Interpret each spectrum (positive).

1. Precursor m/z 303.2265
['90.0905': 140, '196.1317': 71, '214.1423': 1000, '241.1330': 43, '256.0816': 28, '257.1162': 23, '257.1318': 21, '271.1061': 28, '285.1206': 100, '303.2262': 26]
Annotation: Tentative formulas, best first: C15H31N2O4+ (33% of fragment height). Fragments with one fitting formula: 90.0905 C4H12NO+. Retention 172 s.

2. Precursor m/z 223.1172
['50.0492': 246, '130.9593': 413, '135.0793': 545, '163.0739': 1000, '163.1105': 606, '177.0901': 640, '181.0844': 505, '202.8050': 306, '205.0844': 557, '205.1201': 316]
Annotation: Fragments with one fitting formula: 163.1105 C11H15O+. Retention 15 s.

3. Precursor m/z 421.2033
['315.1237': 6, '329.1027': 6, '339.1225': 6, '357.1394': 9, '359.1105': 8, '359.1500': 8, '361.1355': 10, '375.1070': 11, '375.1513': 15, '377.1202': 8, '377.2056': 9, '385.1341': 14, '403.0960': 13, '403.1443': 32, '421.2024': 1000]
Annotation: Best ion formula, uncertain: C17H34NaO10+. Another ion of the same compound would help confirm this. Retention 175 s.

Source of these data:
Source given for the study: environmental samples
Mass spectrometer: LTQ Orbitrap Elite
Material: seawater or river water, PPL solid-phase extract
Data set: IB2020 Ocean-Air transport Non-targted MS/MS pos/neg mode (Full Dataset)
